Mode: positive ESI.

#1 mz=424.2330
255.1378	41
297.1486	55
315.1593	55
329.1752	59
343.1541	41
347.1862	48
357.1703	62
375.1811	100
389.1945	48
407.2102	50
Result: Ion C22H34NO7+, likely [M+NH4]+ of C22H30O7; structure open. tR 9.5 min.

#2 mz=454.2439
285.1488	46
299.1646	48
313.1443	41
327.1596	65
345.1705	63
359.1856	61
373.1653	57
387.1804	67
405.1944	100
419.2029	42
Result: Ion C23H36NO8+, likely [M+NH4]+ of C23H32O8; structure open. tR 9.5 min.

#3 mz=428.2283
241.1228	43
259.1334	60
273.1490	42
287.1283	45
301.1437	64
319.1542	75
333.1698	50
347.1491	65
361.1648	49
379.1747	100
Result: Ion C21H34NO8+, likely [M+NH4]+ of C21H30O8; structure open. tR 9.6 min.

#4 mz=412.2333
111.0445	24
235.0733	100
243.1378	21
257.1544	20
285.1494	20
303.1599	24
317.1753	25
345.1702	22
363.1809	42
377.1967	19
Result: Ion C21H34NO7+, likely [M+NH4]+ of C21H30O7; structure open. tR 9.6 min.
Assigned peaks: 111.0445: C6H7O2+; 285.1494: C18H21O3+; 303.1599: C18H23O4+; 317.1753: C19H25O4+ (loss of C2H9NO3); 345.1702: C20H25O5+ (loss of CH9NO2); 363.1809: C20H27O6+ (loss of CH7NO); 377.1967: C21H29O6+ (loss of H2O + NH3)

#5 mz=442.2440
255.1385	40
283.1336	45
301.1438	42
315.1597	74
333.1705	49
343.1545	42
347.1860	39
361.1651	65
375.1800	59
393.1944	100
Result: Ion C22H36NO8+, likely [M+NH4]+ of C22H32O8; structure open. tR 9.6 min.
Assigned peaks: 315.1597: C19H23O4+; 333.1705: C19H25O5+; 343.1545: C20H23O5+ (loss of C2H13NO3); 347.1860: C20H27O5+ (loss of C2H9NO3); 361.1651: C20H25O6+ (loss of C2H11NO2)

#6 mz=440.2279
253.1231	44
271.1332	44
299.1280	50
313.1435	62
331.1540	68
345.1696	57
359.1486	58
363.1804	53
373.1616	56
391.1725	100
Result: Ion C22H34NO8+, likely [M+NH4]+ of C22H30O8; structure open. tR 9.6 min.

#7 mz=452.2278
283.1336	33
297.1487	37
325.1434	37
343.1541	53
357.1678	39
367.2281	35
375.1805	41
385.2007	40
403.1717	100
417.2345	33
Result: Ion C23H34NO8+, likely [M+NH4]+ of C23H30O8; structure open. tR 9.6 min.

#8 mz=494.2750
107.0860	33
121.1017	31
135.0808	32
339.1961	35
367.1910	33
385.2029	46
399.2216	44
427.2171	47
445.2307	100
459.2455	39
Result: Best ion formula, uncertain: C26H40NO8+. tR 9.7 min.
Assigned peaks: 107.0860: C8H11+; 121.1017: C9H13+; 135.0808: C9H11O+; 367.1910: C23H27O4+; 385.2029: C23H29O5+

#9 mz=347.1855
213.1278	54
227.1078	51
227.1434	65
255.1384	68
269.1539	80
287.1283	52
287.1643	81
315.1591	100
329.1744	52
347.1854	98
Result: The ion is C20H27O5+. tR 9.7 min.
Assigned peaks: 213.1278: C15H17O+; 227.1078: C15H15O2+; 227.1434: C16H19O+; 255.1384: C17H19O2+ (loss of C3H8O3); 269.1539: C18H21O2+ (loss of C2H6O3); 287.1283: C17H19O4+ (loss of C3H8O); 347.1854: C20H27O5+ (precursor)

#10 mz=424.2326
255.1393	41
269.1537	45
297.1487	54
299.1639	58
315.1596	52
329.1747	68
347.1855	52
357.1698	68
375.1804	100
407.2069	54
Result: Ion C22H34NO7+, likely [M+NH4]+ of C22H30O7; structure open. tR 9.7 min.

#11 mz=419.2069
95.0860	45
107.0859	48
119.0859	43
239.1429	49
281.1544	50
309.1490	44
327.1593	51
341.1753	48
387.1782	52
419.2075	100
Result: The ion is C23H31O7+. Class: Prenol lipids. tR 9.7 min.
Assigned peaks: 95.0860: C7H11+; 107.0859: C8H11+; 119.0859: C9H11+; 281.1544: C19H21O2+; 309.1490: C20H21O3+; 327.1593: C20H23O4+ (loss of C3H8O3); 341.1753: C21H25O4+ (loss of C2H6O3); 419.2075: C23H31O7+ (precursor)

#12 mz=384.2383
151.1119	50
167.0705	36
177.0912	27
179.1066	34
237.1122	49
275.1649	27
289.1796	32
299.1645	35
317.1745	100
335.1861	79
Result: Ion C20H34NO6+, likely [M+NH4]+ of C20H30O6; structure open. tR 9.7 min.
Assigned peaks: 151.1119: C10H15O+; 167.0705: C9H11O3+; 177.0912: C11H13O2+; 179.1066: C11H15O2+; 237.1122: C13H17O4+; 275.1649: C17H23O3+; 299.1645: C19H23O3+ (loss of CH11NO3); 335.1861: C19H27O5+ (loss of CH7NO)

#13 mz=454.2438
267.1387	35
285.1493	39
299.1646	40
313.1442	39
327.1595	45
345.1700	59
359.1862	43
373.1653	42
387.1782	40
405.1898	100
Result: Ion C23H36NO8+, likely [M+NH4]+ of C23H32O8; structure open. tR 9.8 min.
Assigned peaks: 327.1595: C20H23O4+; 345.1700: C20H25O5+; 359.1862: C21H27O5+ (loss of C2H9NO3); 373.1653: C21H25O6+ (loss of C2H11NO2)

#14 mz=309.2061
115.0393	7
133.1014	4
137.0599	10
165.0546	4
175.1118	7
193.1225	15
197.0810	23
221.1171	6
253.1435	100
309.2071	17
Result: Ion C18H29O4+, likely [M+H]+ of C18H28O4; structure open. tR 9.9 min.
Assigned peaks: 115.0393: C5H7O3+; 133.1014: C10H13+; 137.0599: C8H9O2+; 165.0546: C9H9O3+; 175.1118: C12H15O+; 193.1225: C12H17O2+; 197.0810: C10H13O4+; 253.1435: C14H21O4+ (loss of C4H8); 309.2071: C18H29O4+ (precursor)

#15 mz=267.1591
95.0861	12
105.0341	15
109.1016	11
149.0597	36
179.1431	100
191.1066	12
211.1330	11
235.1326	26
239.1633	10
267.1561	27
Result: Ion C15H23O4+, likely [M+H]+ of C15H22O4; structure open. tR 10.0 min.
Possible structures for C15H22O4 [M+H]+ (probability): 2-(2-butoxyethoxy)ethyl benzoate, CCCCOCCOCCOC(=O)c1ccccc1: 0.26; something else: 0.74
Assigned peaks: 95.0861: C7H11+; 105.0341: C7H5O+; 109.1016: C8H13+; 149.0597: C9H9O2+; 179.1431: C12H19O+ (loss of C3H4O3); 191.1066: C12H15O2+ (loss of C3H8O2); 211.1330: C12H19O3+ (loss of C3H4O)

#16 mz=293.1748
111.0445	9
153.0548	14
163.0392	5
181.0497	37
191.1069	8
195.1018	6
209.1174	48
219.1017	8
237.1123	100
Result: Ion C17H25O4+, likely [M+H]+ of C17H24O4; structure open. tR 10.0 min.
Assigned peaks: 111.0445: C6H7O2+; 153.0548: C8H9O3+; 163.0392: C9H7O3+; 181.0497: C9H9O4+; 191.1069: C12H15O2+; 195.1018: C11H15O3+ (loss of C6H10O); 209.1174: C12H17O3+ (loss of C5H8O); 219.1017: C13H15O3+ (loss of C4H10O); 237.1123: C13H17O4+ (loss of C4H8)

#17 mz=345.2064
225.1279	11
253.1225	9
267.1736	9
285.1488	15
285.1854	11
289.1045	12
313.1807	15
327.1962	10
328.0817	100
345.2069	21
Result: The ion is C21H29O4+. Some main peaks are unassigned, so the spectrum may be mixed. tR 10.2 min.

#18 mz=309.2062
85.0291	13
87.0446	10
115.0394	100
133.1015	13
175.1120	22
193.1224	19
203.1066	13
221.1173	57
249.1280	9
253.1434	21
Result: Ion C18H29O4+, likely [M+H]+ of C18H28O4; structure open. tR 10.2 min.
Assigned peaks: 85.0291: C4H5O2+; 87.0446: C4H7O2+; 115.0394: C5H7O3+; 133.1015: C10H13+; 175.1120: C12H15O+; 193.1224: C12H17O2+; 221.1173: C13H17O3+ (loss of C5H12O)

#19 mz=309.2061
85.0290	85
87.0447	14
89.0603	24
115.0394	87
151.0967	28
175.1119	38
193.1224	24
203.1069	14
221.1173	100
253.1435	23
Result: Ion C18H29O4+, likely [M+H]+ of C18H28O4; structure open. tR 10.3 min.
Assigned peaks: 85.0290: C4H5O2+; 87.0447: C4H7O2+; 115.0394: C5H7O3+; 151.0967: C6H15O4+; 175.1119: C12H15O+; 193.1224: C12H17O2+; 221.1173: C13H17O3+ (loss of C5H12O); 253.1435: C14H21O4+ (loss of C4H8)

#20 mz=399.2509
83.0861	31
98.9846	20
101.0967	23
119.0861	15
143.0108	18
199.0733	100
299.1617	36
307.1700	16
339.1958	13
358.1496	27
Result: [M+H]+ of C18H39O7P; best candidate, uncertain: Tri(butoxyethyl)phosphate, CCCCOCCOP(=O)(OCCOCCCC)OCCOCCCC. Class: Organic phosphoric acids and derivatives. tR 10.5 min.
Possible structures for C18H39O7P [M+H]+ (probability): Tri(butoxyethyl)phosphate, CCCCOCCOP(=O)(OCCOCCCC)OCCOCCCC: 0.60; tris[1-(2-methylpropoxy)ethyl] phosphate, CC(C)COC(C)OP(=O)(OC(C)OCC(C)C)OC(C)OCC(C)C: 0.10; tris(3-hydroxyhexyl) phosphate, CCCC(O)CCOP(=O)(OCCC(O)CCC)OCCC(O)CCC: 0.04; something else: 0.26
Assigned peaks: 83.0861: C6H11+; 98.9846: H4O4P+; 101.0967: C6H13O+; 119.0861: C9H11+; 143.0108: C2H8O5P+; 199.0733: C6H16O5P+

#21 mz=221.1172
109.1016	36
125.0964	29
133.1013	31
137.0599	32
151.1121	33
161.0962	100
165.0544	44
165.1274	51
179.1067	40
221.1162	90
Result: Ion C13H17O3+, likely [M+H]+ of C13H16O3; structure open. tR 10.6 min.
Possible structures for C13H16O3 [M+H]+ (probability): CC(C)=CCOC(=O)Cc1ccc(O)cc1: 0.08; tert-butyl 4-acetylbenzoate, CC(=O)c1ccc(C(=O)OC(C)(C)C)cc1: 0.04; something else: 0.88
Assigned peaks: 109.1016: C8H13+; 125.0964: C8H13O+ (loss of C5H4O2); 133.1013: C10H13+ (loss of C3H4O3); 137.0599: C8H9O2+ (loss of C5H8O); 151.1121: C10H15O+ (loss of C3H2O2); 161.0962: C11H13O+ (loss of C2H4O2); 165.0544: C9H9O3+ (loss of C4H8); 165.1274: C11H17O+ (loss of C2O2); 179.1067: C11H15O2+ (loss of C2H2O); 221.1162: C13H17O3+ (precursor)

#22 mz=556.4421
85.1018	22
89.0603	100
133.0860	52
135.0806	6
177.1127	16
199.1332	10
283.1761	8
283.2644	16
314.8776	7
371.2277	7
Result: [M+NH4]+ of C28H58O9; a weak lead is Octaethylene glycol monododecyl ether, CCCCCCCCCCCCOCCOCCOCCOCCOCCOCCOCCOCCO or something close to it. Class: Organooxygen compounds. tR 10.8 min.
Possible structures for C28H58O9 [M+NH4]+ (probability): Octaethylene glycol monododecyl ether, CCCCCCCCCCCCOCCOCCOCCOCCOCCOCCOCCOCCO: 0.54; something else: 0.46
Assigned peaks: 85.1018: C6H13+; 89.0603: C4H9O2+; 133.0860: C6H13O3+; 135.0806: C9H11O+; 177.1127: C8H17O4+; 199.1332: C11H19O3+; 283.1761: C12H27O7+; 283.2644: C18H35O2+

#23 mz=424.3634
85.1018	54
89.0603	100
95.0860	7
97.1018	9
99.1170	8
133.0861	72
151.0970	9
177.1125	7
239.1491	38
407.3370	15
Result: [M+NH4]+ of C22H46O6; a weak lead is Laureth-5, CCCCCCCCCCCCOCCOCCOCCOCCOCCO or something close to it. Class: Organooxygen compounds. tR 10.8 min.
Possible structures for C22H46O6 [M+NH4]+ (probability): Laureth-5, CCCCCCCCCCCCOCCOCCOCCOCCOCCO: 0.65; something else: 0.35
Assigned peaks: 85.1018: C6H13+; 95.0860: C7H11+; 97.1018: C7H13+; 99.1170: C7H15+; 151.0970: C6H15O4+; 239.1491: C10H23O6+

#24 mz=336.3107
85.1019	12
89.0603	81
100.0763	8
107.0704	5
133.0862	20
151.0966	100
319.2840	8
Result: [M+NH4]+ of C18H38O4; probably Triethylene Glycol Monododecyl Ether, CCCCCCCCCCCCOCCOCCOCCO or a near isomer. Class: Organooxygen compounds. tR 10.8 min.
Possible structures for C18H38O4 [M+NH4]+ (probability): Triethylene Glycol Monododecyl Ether, CCCCCCCCCCCCOCCOCCOCCO: 0.72; 2-[2-[2-(10-methylundecoxy)ethoxy]ethoxy]ethanol, CC(C)CCCCCCCCCOCCOCCOCCO: 0.06; 2-[2-[2-(3-methylundecoxy)ethoxy]ethoxy]ethanol, CCCCCCCCC(C)CCOCCOCCOCCO: 0.05; 2-[2-[2-(9-methylundecoxy)ethoxy]ethoxy]ethanol, CCC(C)CCCCCCCCOCCOCCOCCO: 0.04; 2-[2-[2-(5-methylundecoxy)ethoxy]ethoxy]ethanol, CCCCCCC(C)CCCCOCCOCCOCCO: 0.03; something else: 0.10
Assigned peaks: 85.1019: C6H13+; 107.0704: C4H11O3+; 151.0966: C6H15O4+

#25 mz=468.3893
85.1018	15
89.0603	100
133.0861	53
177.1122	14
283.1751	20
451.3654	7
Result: Ion C24H54NO7+, likely [M+NH4]+ of C24H50O7; structure open. Class: Organooxygen compounds. tR 10.8 min.
Possible structures for C24H50O7 [M+NH4]+ (probability): Hexaethylene glycol monododecyl ether, CCCCCCCCCCCCOCCOCCOCCOCCOCCOCCO: 0.35; CCCCCCCCCCC(C)OCCOCCOCCOCCOCCOCCO (in silico): 0.05; something else: 0.60
Assigned peaks: 85.1018: C6H13+; 451.3654: C24H51O7+ (loss of NH3)

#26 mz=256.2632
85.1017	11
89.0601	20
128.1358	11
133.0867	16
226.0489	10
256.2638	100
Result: The ion is C16H34NO+. This scan alone may not settle the call. tR 10.9 min.

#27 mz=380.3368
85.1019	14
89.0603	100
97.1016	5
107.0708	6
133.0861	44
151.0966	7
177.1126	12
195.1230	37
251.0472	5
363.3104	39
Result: [M+NH4]+ of C20H42O5; probably 3,6,9,12-Tetraoxatetracosan-1-ol, CCCCCCCCCCCCOCCOCCOCCOCCO or a near isomer. Class: Organooxygen compounds. tR 10.9 min.
Possible structures for C20H42O5 [M+NH4]+ (probability): 3,6,9,12-Tetraoxatetracosan-1-ol, CCCCCCCCCCCCOCCOCCOCCOCCO: 0.83; 2-[2-[2-[2-(3-methylundecoxy)ethoxy]ethoxy]ethoxy]ethanol, CCCCCCCCC(C)CCOCCOCCOCCOCCO: 0.06; something else: 0.11
Assigned peaks: 85.1019: C6H13+; 97.1016: C7H13+; 107.0708: C4H11O3+; 151.0966: C6H15O4+; 195.1230: C8H19O5+

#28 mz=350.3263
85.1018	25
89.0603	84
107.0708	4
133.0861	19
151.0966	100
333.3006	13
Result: [M+NH4]+ of C19H40O4; a weak lead is 2-[2-(2-tridecoxyethoxy)ethoxy]ethanol, CCCCCCCCCCCCCOCCOCCOCCO or something close to it. tR 11.0 min.
Possible structures for C19H40O4 [M+NH4]+ (probability): 2-[2-(2-tridecoxyethoxy)ethoxy]ethanol, CCCCCCCCCCCCCOCCOCCOCCO: 0.57; something else: 0.43
Assigned peaks: 85.1018: C6H13+; 107.0708: C4H11O3+; 151.0966: C6H15O4+; 333.3006: C19H41O4+ (loss of NH3)

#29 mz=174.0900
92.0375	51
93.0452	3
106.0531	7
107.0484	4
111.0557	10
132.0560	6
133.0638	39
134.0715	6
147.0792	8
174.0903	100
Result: Losses from the precursor: HCN to 147.0792. By mass alone: 134.0715 C7H8N3+, 132.0560 C7H6N3+. Formula: undetermined. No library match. tR 11.0 min.

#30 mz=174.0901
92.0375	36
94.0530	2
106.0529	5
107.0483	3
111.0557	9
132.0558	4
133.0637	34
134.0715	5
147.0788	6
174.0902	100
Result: Losses from the precursor: HCN to 147.0788. By mass alone: 134.0715 C7H8N3+, 132.0558 C7H6N3+. Formula: undetermined. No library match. tR 11.1 min.

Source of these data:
Source given for the study: environmental samples
Mass spectrometer: Q Exactive
This injection: setting: California Current Ecosystem, open ocean; extract: solid-phase extraction, PPL cartridge; material: seawater dissolved organic matter
Data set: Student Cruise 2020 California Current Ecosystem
